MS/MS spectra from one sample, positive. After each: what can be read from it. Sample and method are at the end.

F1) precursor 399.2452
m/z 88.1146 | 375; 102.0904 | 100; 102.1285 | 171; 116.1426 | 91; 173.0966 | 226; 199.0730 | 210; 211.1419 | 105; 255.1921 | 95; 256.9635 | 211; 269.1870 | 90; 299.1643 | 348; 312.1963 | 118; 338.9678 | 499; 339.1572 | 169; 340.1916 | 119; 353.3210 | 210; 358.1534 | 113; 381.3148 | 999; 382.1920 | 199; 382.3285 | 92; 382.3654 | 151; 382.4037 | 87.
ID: By mass alone: 116.1426 C7H18N+, 102.1285 C6H16N+. RT = 12.4 min

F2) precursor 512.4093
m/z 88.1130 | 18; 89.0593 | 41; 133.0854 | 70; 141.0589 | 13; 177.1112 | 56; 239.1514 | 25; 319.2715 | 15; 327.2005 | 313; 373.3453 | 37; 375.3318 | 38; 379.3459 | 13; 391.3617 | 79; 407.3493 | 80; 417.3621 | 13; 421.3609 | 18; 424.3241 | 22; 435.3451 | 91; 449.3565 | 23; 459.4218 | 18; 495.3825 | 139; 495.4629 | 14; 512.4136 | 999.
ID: Mass differences fit NH3 to 495.3825. By mass alone: 89.0593 C4H9O2+, 88.1130 C5H14N+. RT = 5.0 min

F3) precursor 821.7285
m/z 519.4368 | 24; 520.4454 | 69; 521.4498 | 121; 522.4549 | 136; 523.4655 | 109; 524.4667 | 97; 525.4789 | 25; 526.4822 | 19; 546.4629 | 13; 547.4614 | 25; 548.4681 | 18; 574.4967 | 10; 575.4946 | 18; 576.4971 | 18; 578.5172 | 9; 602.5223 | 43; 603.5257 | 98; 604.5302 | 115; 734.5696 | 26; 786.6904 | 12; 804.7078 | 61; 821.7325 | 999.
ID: Tentative composition C50H97N2O6+. RT = 9.9 min.
Assigned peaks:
519.4368 C28H59N2O6+
521.4498 C28H61N2O6+
522.4549 C32H60NO4+
524.4667 C32H62NO4+
526.4822 C32H64NO4+
547.4614 C34H61NO4+•
548.4681 C34H62NO4+
575.4946 C36H65NO4+•
576.4971 C36H66NO4+
578.5172 C36H68NO4+
603.5257 C38H69NO4+•
604.5302 C38H70NO4+
804.7078 C50H94NO6+ (loss of NH3)
821.7325 C50H97N2O6+ (precursor)

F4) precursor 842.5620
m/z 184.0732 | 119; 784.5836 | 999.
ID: Tentative composition C47H82NNaO8P+. Another ion of the same compound would help confirm this. RT = 6.7 min

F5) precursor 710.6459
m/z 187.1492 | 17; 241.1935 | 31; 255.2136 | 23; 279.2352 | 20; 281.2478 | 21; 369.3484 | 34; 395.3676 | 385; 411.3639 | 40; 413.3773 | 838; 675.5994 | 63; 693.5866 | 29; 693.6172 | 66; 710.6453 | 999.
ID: Tentative composition C47H84NO3+. RT = 9.6 min.
Assigned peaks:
395.3676 C29H47+
411.3639 C29H47O+
413.3773 C29H49O+
693.6172 C47H81O3+ (loss of NH3)
710.6453 C47H84NO3+ (precursor)

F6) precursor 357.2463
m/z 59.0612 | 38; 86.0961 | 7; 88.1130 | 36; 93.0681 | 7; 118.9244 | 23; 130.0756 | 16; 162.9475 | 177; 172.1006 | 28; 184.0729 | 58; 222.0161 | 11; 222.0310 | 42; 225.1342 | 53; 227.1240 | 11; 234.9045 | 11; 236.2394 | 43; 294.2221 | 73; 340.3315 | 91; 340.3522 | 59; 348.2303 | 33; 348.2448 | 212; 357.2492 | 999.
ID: By mass alone: 88.1130 C5H14N+, 59.0612 C2H7N2+. RT = 5.2 min

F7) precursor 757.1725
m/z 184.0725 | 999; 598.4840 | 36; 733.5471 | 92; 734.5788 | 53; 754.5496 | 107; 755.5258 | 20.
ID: Formula candidates: C22H37N4O25+ (46% of fragment height). RT = 6.4 min

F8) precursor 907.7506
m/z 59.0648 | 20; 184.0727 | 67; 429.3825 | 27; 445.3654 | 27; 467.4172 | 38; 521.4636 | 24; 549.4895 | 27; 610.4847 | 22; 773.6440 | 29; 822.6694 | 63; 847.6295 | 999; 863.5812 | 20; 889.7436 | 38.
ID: Tentative composition C57H99N2O6+. Another ion of the same compound would help confirm this. RT = 9.8 min

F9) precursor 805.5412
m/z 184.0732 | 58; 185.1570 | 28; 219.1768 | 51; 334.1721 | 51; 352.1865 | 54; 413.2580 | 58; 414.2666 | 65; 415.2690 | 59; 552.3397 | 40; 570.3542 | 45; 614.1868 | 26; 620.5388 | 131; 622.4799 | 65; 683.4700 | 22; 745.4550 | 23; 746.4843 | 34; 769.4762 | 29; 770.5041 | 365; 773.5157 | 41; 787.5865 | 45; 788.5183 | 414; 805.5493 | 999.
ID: Mass differences fit NH3 to 788.5183, H2O + NH3 to 770.5041. RT = 5.0 min

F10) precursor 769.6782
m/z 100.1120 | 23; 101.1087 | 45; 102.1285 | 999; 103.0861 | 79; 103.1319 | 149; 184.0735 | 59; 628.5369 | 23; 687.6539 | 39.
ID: By mass alone: 103.0861 C4H11N2O+, 102.1285 C6H16N+. RT = 9.1 min

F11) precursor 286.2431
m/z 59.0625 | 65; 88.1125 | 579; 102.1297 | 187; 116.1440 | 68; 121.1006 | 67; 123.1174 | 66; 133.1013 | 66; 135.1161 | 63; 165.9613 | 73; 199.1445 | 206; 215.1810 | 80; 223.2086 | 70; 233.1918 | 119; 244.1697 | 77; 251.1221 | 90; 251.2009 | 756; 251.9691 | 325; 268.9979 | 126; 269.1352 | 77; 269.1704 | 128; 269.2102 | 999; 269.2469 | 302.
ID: No annotation. RT = 12.4 min

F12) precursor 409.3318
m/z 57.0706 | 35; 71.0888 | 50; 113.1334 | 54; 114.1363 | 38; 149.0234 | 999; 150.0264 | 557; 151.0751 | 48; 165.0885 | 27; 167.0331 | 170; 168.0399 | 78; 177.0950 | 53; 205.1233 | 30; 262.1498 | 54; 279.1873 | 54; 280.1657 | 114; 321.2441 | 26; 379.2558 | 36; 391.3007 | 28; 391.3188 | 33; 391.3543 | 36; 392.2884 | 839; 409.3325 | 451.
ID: By mass alone: 168.0399 C6H6N3O3+, 113.1334 C8H17+. RT = 4.9 min

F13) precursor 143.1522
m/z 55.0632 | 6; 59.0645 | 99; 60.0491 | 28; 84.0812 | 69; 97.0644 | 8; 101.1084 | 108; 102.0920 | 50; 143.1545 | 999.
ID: Unassigned. RT = 5.4 min

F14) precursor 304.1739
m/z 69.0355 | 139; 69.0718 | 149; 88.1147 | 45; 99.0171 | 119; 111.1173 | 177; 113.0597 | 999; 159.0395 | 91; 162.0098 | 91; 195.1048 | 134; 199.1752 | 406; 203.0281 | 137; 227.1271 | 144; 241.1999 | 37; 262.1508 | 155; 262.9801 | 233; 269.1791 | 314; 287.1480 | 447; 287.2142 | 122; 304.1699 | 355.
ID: Mass differences fit NH3 to 287.1480. By mass alone: 111.1173 C8H15+. RT = 5.0 min

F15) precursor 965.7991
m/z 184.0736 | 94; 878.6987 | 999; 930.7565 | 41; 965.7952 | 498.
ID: Tentative composition C61H106NO7+. RT = 9.1 min

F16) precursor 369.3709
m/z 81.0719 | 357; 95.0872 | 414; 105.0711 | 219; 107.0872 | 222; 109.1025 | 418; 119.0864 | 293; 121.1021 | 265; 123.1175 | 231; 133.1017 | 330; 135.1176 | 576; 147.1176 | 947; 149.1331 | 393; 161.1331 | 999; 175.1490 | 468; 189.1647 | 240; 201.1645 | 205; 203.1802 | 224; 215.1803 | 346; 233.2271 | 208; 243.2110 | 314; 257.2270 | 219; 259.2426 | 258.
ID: By mass alone: 161.1331 C12H17+, 149.1331 C11H17+, 147.1176 C11H15+, 135.1176 C10H15+, 133.1017 C10H13+, 123.1175 C9H15+, 121.1021 C9H13+, 119.0864 C9H11+. Formula candidates: C24H49O2+ (55% of fragment height). RT = 10.5 min

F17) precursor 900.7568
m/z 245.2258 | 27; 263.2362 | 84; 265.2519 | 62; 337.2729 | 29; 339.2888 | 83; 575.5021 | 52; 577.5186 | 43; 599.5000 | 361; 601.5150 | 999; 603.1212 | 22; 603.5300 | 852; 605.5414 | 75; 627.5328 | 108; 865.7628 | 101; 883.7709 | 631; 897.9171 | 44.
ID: Tentative composition C54H103NNaO7+. Another ion of the same compound would help confirm this. RT = 10.4 min.
Assigned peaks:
599.5000 C37H68NaO4+
601.5150 C37H70NaO4+
603.5300 C37H72NaO4+
627.5328 C39H72NaO4+

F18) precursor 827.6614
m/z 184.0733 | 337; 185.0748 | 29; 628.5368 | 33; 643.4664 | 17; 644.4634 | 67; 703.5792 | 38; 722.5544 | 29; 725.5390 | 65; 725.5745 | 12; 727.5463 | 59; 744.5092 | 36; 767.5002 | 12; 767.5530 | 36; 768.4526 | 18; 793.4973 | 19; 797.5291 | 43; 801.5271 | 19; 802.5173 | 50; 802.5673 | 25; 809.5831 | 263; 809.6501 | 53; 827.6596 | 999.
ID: Tentative composition C47H92N2O7P+. RT = 5.9 min.
Assigned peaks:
184.0733 C5H15NO4P+
643.4664 C36H68O7P+
644.4634 C35H67NO7P+
725.5390 C41H76NO7P+•
809.6501 C47H90N2O6P+ (loss of H2O)
827.6596 C47H92N2O7P+ (precursor)

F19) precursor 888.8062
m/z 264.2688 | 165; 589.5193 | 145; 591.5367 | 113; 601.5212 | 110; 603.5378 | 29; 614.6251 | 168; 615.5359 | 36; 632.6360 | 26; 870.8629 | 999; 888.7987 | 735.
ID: The ion is C56H106NO6+. RT = 10.6 min

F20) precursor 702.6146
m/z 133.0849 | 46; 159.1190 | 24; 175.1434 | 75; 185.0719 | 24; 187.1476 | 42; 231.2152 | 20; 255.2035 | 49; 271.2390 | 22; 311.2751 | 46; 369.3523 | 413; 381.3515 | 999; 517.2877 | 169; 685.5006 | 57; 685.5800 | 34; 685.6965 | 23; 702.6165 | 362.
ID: [M+NH4]+ of C48H76O2; a weak lead is SE 28:2/20:4, CCC=CCC=CCC=CCC=CCCCCCCC(=O)OC1CCC2(C)C(=CCC3C2CCC2(C)C(C(C)C=CC(C)C(C)C)CCC32)C1 or something close to it. RT = 10.5 min.
Candidates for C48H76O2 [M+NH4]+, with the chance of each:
69% SE 28:2/20:4, CCC=CCC=CCC=CCC=CCCCCCCC(=O)OC1CCC2(C)C(=CCC3C2CCC2(C)C(C(C)C=CC(C)C(C)C)CCC32)C1
3% CCC=CCC=CCC=CCC=CCCCCCC(=O)OC1CCC2(C)C(=CCC3C2CCC2(C)C(C(C)C=CC(CC)C(C)C)CCC32)C1
28% other
Assigned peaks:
187.1476 C14H19+
311.2751 C23H35+
369.3523 C27H45+
381.3515 C28H45+
702.6165 C48H80NO2+ (precursor)

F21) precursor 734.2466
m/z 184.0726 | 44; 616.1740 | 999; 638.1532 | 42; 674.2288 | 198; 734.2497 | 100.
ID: Mass differences fit C2H4O2 to 674.2288. Formula candidates: C29H45NNaO19+ (95% of fragment height); C24H49NO22P+ (95% of fragment height). RT = 5.8 min

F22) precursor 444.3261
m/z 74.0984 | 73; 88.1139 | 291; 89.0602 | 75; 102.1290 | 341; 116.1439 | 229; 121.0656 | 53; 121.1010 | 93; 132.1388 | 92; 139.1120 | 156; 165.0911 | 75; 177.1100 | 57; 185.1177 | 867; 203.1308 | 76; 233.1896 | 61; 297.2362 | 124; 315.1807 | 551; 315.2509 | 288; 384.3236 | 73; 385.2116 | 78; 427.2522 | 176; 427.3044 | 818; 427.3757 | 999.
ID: By mass alone: 132.1388 C7H18NO+, 121.1010 C9H13+, 121.0656 C8H9O+, 116.1439 C7H18N+, 89.0602 C4H9O2+. RT = 12.5 min

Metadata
Sample origin: Homo sapiens
Material: postmortem serum
Method: positive mode
Clinical group: Sudden Infant Death Syndrome
Data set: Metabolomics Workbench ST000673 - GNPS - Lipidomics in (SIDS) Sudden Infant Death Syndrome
